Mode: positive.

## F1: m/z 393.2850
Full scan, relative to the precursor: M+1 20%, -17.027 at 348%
strong (>30%): 376.2591 [C21H34N3O3+] 377.2625
medium (5-30%): 378.2654
weak (<5%): 293.1861 302.1862
Interpretation: Ion formula probably C21H37N4O3+. Elutes at 19.8 min. Collision energy 25.
Candidates for C21H33N3O3 [M+NH4]+, with the chance of each: CC(C)(C)C(=O)Nc1cc(NC(=O)C(C)(C)C)cc(NC(=O)C(C)(C)C)c1, p=0.28; not listed, p=0.72

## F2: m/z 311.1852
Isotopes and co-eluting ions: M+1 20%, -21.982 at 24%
strong (>30%): 209.1172 [C12H17O3+] 237.1121 [C13H17O4+]
medium (5-30%): 153.0546 [C8H9O3+] 202.0777 210.1206 238.1155 255.1227 [C13H19O5+] 293.1745 [C17H25O4+] 311.1853 [precursor]
weak (<5%): 64.8864 76.0240 98.0945 111.0441 128.8243 181.0496 181.1225 191.1068 256.1252 265.1797
Interpretation: Ion C17H27O5+, likely [M+H]+ of C17H26O5; structure open. Elutes at 19.5 min. Collision energy 25.

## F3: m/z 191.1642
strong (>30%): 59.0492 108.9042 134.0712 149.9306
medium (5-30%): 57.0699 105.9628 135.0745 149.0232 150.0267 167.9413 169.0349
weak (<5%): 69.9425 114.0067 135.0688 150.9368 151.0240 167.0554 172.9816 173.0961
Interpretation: Ion formula probably C10H23O3+. The call may need more than this one scan. Much of the strong signal is not assigned to this ion. The spectrum may be mixed. Elutes at 19.3 min. Collision energy 25.

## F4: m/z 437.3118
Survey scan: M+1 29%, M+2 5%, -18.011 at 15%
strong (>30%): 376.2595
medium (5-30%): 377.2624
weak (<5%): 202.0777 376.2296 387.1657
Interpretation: Candidate ion formulas, none certain: C23H41N4O4+ (65% of fragment height). Elutes at 19.8 min. Collision energy 25.

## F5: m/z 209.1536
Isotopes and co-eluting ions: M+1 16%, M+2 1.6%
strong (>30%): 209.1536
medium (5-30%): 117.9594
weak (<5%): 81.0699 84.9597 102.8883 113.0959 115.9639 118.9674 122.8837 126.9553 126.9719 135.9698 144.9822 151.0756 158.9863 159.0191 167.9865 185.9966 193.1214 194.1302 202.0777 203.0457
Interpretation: Ion formula probably C13H21O2+. The call may need more than this one scan. Elutes at 19.3 min. Collision energy 25.

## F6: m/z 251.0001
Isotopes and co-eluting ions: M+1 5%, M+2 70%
strong (>30%): 59.0492 [C3H7O+] 98.9841
medium (5-30%): 57.9138 110.8585 114.8732 117.0907 174.9921 196.0600 202.0777 224.0917 225.0816
Interpretation: Ion C6H14Cl2O4P+, likely [M+H]+ of C6H13Cl2O4P; structure open. Class: Organic phosphoric acids and derivatives. Elutes at 19.6 min. Collision energy 25.
Candidates for C6H13Cl2O4P [M+H]+, with the chance of each: Bis-(1-chloro-2-propyl) phosphate, CC(CCl)OP(=O)(O)OC(C)CCl, p=0.34; not listed, p=0.66

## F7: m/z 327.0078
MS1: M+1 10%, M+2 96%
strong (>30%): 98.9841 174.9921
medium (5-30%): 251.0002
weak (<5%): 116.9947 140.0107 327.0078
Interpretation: Ion formula probably C9H19Cl3O4P+. Elutes at 19.6 min. Collision energy 25.
Candidates for C9H18Cl3O4P [M+H]+, with the chance of each: Tris(2-chloropropyl) phosphate, CC(Cl)COP(=O)(OCC(C)Cl)OCC(C)Cl, p=0.19; Tris(1-chloro-2-propyl)phosphate, CC(CCl)OP(=O)(OC(C)CCl)OC(C)CCl, p=0.17; bis(1-chloropropan-2-yl) 2-chloropropyl phosphate, CC(Cl)COP(=O)(OC(C)CCl)OC(C)CCl, p=0.06; 1-chloropropan-2-yl bis(2-chloropropyl) phosphate, CC(Cl)COP(=O)(OCC(C)Cl)OC(C)CCl, p=0.04; Tris(3-chloropropyl) phosphate, O=P(OCCCCl)(OCCCCl)OCCCCl, p=0.04; not listed, p=0.50

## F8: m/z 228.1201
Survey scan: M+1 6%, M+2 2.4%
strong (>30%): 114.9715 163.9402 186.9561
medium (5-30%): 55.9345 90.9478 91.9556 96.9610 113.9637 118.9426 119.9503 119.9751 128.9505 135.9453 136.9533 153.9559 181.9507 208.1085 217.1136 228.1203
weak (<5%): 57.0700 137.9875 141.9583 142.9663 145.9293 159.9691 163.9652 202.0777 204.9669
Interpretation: Likely inorganic or metal-containing ion. Elutes at 19.8 min. Collision energy 25.

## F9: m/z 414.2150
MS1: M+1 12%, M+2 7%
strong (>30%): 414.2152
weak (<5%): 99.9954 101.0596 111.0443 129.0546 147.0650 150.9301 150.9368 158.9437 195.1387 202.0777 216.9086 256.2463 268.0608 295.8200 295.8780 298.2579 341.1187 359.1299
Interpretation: Ion formula C21H33KN3O3+; adduct and structure open. This ion alone may not settle the call. Elutes at 19.9 min. Collision energy 25.

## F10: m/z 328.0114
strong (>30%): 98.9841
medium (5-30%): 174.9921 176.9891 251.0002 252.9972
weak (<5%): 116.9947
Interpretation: Ion formula probably C9H19Cl3O4P+. What was isolated is the M+1 isotope of that ion. Elutes at 19.6 min. Collision energy 25.

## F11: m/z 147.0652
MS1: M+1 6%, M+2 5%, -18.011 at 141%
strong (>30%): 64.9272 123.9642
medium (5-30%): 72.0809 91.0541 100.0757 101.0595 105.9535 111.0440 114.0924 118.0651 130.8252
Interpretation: Ion formula C6H11O4+; adduct and structure open. Much of the strong signal is not assigned to this ion. Elutes at 19.2 min. Collision energy 25.

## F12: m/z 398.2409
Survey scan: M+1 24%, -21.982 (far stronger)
strong (>30%): 398.2412 [precursor]
weak (<5%): 71.0856 [C5H11+] 85.1012 [C6H13+] 101.0598 [C5H9O2+] 111.0441 [C6H7O2+] 129.0546 [C6H9O3+] 147.0650 202.0777 255.1953 [C15H27O3+]
Interpretation: [M+Na]+ of C21H33N3O3, probably CC(C)(C)C(=O)Nc1cc(NC(=O)C(C)(C)C)cc(NC(=O)C(C)(C)C)c1. This ion alone may not settle the call. Elutes at 19.8 min. Collision energy 25.

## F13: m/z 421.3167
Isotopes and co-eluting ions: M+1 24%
strong (>30%): 376.2594 [C21H34N3O3+]
medium (5-30%): 377.2627 421.3172 [precursor]
Interpretation: Ion formula probably C23H41N4O3+. Elutes at 19.8 min. Collision energy 25.

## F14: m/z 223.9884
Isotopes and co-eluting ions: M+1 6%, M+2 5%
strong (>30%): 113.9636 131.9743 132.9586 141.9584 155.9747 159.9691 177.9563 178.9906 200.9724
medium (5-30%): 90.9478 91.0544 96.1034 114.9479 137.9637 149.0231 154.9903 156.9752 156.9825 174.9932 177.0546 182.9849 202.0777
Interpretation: Likely inorganic or metal-containing ion. Elutes at 19.5 min. Collision energy 25.

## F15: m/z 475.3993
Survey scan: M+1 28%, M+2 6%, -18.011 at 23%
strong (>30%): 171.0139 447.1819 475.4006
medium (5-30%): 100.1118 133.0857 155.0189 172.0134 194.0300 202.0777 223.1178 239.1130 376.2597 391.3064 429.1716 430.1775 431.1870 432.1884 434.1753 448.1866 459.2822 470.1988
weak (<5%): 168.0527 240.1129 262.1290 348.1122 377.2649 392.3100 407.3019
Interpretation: Small ions: 133.0857 C6H13O3+, 100.1118 C6H14N+. Elutes at 19.8 min. Collision energy 25.

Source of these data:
Source: Homo sapiens
Instrument: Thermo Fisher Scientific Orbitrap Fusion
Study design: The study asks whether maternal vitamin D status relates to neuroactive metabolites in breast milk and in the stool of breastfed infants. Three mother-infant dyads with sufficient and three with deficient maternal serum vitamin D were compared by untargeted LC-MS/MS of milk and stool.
Extract: methanol
Material: breast milk
Clinical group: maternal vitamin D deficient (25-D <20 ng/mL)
Sample: sample source: Maternal Breast Milk MS Ionization; vitamin d status: Low
Study: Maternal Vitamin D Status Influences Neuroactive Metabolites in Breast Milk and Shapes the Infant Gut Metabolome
